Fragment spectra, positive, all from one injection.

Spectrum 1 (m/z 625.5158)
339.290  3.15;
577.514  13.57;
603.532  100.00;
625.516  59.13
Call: Best ion formula, uncertain: C39H70NaO4+. Some main peaks are unassigned, so the spectrum may be mixed. Retention 10.3 min.

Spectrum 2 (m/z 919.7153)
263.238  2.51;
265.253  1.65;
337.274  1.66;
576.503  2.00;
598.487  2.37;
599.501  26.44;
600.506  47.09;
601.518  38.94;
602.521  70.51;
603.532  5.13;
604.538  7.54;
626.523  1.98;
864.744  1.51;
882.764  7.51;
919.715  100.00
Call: Best ion formula, uncertain: C57H100KO6+. Retention 10.2 min.
Peak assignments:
- m/z 599.501 C39H67O4+
- m/z 600.506 C41H69K+•
- m/z 601.518 C39H69O4+
- m/z 602.521 C41H71K+•
- m/z 603.532 C39H71O4+
- m/z 604.538 C41H73K+•
- m/z 919.715 precursor

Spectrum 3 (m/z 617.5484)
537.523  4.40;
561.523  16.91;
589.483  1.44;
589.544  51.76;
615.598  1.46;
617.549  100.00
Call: Likely inorganic or metal-containing ion. Retention 10.7 min.

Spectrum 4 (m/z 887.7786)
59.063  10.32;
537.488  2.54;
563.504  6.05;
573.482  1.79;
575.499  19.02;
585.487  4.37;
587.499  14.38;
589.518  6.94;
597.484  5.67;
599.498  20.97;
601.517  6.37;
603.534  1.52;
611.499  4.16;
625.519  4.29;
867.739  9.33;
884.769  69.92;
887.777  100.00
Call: Composition C55H103N2O6+; not identified further. This ion alone may not settle the call. Retention 10.1 min.

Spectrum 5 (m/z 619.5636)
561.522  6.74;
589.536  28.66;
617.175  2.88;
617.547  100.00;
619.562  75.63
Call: Likely inorganic or metal-containing ion. Retention 10.7 min.

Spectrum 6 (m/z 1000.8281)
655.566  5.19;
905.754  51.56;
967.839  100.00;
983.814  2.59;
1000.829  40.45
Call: Best ion formula, uncertain: C65H110NO6+. Retention 10.5 min.

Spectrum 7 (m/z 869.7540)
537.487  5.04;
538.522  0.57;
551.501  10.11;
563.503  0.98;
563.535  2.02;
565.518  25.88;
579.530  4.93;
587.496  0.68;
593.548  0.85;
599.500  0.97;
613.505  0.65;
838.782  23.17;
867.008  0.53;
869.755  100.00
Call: Best ion formula, uncertain: C56H101O6+. Retention 10.7 min.
Peak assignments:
- m/z 537.487 C34H65O4+
- m/z 551.501 C35H67O4+
- m/z 565.518 C36H69O4+
- m/z 869.755 precursor

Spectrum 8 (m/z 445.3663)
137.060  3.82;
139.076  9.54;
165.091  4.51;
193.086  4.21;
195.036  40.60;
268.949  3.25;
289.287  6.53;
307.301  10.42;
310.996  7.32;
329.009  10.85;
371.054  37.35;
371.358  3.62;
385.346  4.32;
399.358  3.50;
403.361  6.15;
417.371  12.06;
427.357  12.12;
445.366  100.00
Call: Best ion formula, uncertain: C29H49O3+. This scan alone may not settle the call. Retention 10.7 min.

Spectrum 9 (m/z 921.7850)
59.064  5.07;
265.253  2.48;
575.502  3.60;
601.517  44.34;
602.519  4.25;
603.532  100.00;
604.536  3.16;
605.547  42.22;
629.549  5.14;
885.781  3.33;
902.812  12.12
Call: Best ion formula, uncertain: C58H106NaO6+. Class: Glycerolipids. Retention 10.7 min.
Peak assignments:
- m/z 605.547 C37H74NaO4+

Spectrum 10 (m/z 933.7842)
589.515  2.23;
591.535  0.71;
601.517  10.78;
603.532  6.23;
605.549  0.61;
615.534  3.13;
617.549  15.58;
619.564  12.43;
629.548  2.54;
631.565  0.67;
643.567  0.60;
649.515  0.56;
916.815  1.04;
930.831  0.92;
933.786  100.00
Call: Best ion formula, uncertain: C59H106NaO6+. Class: Glycerolipids. Retention 10.7 min.
Peak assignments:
- m/z 589.515 C36H70NaO4+
- m/z 933.786 precursor

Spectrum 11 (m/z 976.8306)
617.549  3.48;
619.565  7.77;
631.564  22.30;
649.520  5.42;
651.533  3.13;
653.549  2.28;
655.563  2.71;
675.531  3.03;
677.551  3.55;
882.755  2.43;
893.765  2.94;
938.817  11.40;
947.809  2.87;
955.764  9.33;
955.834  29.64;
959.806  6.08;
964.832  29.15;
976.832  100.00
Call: Composition C63H110NO6+; not identified further. Class: Glycerolipids. Retention 10.5 min.
Peak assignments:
- m/z 617.549 C40H73O4+
- m/z 619.565 C40H75O4+
- m/z 631.564 C41H75O4+
- m/z 649.520 C43H69O4+
- m/z 651.533 C43H71O4+
- m/z 653.549 C43H73O4+
- m/z 655.563 C43H75O4+
- m/z 677.551 C45H73O4+
- m/z 882.755 C56H100NO6+ (loss of C7H10)
- m/z 893.765 C58H101O6+ (loss of C5H9N)
- m/z 938.817 C60H108NO6+ (loss of C3H2)
- m/z 947.809 C62H107O6+ (loss of CH3N)
- m/z 959.806 C63H107O6+ (loss of NH3)
- m/z 976.832 precursor

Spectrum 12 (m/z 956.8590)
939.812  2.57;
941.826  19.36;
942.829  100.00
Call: Best ion formula, uncertain: C61H114NO6+. Retention 10.4 min.

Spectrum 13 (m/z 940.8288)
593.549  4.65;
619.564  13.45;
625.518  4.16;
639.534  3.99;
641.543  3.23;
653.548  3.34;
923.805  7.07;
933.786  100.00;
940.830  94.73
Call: Best ion formula, uncertain: C60H110NO6+. Retention 10.7 min.

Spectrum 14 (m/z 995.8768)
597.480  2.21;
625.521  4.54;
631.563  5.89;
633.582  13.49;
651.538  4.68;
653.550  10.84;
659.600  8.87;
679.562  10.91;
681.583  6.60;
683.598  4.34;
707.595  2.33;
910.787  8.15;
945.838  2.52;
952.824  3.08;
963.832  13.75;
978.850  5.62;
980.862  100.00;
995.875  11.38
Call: Best ion formula, uncertain: C63H115N2O6+. This ion alone may not settle the call. Retention 10.8 min.

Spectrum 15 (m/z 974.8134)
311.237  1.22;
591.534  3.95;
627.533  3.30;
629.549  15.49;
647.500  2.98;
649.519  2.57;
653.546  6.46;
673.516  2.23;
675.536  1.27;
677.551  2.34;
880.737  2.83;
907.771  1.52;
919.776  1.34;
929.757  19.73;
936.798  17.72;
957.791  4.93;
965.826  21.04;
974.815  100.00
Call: Composition C63H108NO6+; not identified further. Class: Glycerolipids. Retention 10.3 min.
Peak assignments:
- m/z 311.237 C22H31O+
- m/z 591.534 C38H71O4+
- m/z 627.533 C41H71O4+
- m/z 629.549 C41H73O4+
- m/z 649.519 C43H69O4+
- m/z 673.516 C45H69O4+
- m/z 675.536 C45H71O4+
- m/z 677.551 C45H73O4+
- m/z 880.737 C56H98NO6+ (loss of C7H10)
- m/z 907.771 C59H103O6+ (loss of C4H5N)
- m/z 919.776 C60H103O6+ (loss of C3H5N)
- m/z 929.757 C61H101O6+ (loss of C2H7N)
- m/z 936.798 C60H106NO6+ (loss of C3H2)
- m/z 957.791 C63H105O6+ (loss of NH3)
- m/z 974.815 precursor

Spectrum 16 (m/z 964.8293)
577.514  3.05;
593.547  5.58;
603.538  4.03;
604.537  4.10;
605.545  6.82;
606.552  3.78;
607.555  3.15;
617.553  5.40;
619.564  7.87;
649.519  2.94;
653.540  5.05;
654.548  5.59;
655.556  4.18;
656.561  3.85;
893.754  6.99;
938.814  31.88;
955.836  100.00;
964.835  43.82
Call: Best ion formula, uncertain: C62H110NO6+. Some main peaks are unassigned, so the spectrum may be mixed. Retention 10.5 min.

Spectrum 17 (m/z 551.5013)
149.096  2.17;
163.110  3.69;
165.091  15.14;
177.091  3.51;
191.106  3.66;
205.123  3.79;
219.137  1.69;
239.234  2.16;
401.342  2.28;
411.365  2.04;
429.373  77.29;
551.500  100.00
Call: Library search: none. Candidate ion formulas, none certain: C35H67O4+ (48% of fragment height). Retention 10.7 min.

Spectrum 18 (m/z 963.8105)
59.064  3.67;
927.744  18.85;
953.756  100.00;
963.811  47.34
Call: Composition C61H107N2O6+; not identified further. This ion alone may not settle the call. Some main peaks are unassigned, so the spectrum may be mixed. Retention 10.2 min.

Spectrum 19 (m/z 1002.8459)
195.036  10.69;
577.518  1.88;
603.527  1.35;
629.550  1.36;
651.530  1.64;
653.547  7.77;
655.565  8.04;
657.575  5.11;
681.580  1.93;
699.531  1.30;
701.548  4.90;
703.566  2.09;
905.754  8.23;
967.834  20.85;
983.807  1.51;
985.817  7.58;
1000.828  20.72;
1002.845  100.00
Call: Best ion formula, uncertain: C65H112NO6+. Retention 10.5 min.

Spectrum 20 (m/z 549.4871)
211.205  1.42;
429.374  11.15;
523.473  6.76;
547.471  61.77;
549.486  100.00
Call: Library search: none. Candidate ion formulas, none certain: C36H61N4+ (73% of fragment height). Retention 10.1 min.

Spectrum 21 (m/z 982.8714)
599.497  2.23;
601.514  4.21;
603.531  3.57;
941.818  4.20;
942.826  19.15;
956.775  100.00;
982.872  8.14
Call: Best ion formula, uncertain: C63H116NO6+. This scan alone may not settle the call. Retention 10.4 min.

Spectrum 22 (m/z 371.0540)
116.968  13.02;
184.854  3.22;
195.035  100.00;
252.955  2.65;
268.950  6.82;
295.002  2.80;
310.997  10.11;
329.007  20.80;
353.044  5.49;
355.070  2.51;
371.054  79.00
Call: Likely metal adduct ion. Retention 10.9 min.

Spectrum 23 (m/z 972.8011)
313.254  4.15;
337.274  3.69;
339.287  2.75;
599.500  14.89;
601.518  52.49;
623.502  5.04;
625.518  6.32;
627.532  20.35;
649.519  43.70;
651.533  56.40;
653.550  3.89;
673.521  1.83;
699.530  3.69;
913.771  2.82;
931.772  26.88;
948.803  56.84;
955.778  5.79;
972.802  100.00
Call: Composition C63H106NO6+; not identified further. Class: Glycerolipids. Retention 10.1 min.
Peak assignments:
- m/z 313.254 C22H33O+
- m/z 337.274 C21H37O3+
- m/z 601.518 C39H69O4+
- m/z 623.502 C41H67O4+
- m/z 625.518 C41H69O4+
- m/z 627.532 C41H71O4+
- m/z 649.519 C43H69O4+
- m/z 651.533 C43H71O4+
- m/z 653.550 C43H73O4+
- m/z 913.771 C61H101O5+ (loss of C2H5NO)
- m/z 931.772 C61H103O6+ (loss of C2H3N)
- m/z 955.778 C63H103O6+ (loss of NH3)
- m/z 972.802 precursor

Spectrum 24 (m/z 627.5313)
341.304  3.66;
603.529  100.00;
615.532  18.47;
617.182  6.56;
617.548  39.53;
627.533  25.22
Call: Likely inorganic or metal-containing ion. Retention 10.5 min.

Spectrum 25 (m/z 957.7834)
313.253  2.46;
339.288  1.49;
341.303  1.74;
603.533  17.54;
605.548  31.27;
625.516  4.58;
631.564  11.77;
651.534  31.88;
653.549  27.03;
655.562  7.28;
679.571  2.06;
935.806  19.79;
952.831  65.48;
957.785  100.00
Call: Best ion formula, uncertain: C61H104NaO6+. What was isolated is the M+2 isotope of that ion. Retention 10.5 min.

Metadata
Sample origin: Rattus norvegicus
Preparation in this study: Lipid extraction from supraspinatus muscle.
Health: rotator cuff tear
Material: supraspinatus muscle
Time: 60 days after surgery
Setting: right shoulder
Title: Metabolomics Workbench ST000666 - GNPS - Rat Rotator Cuff Lipidomics
MassIVE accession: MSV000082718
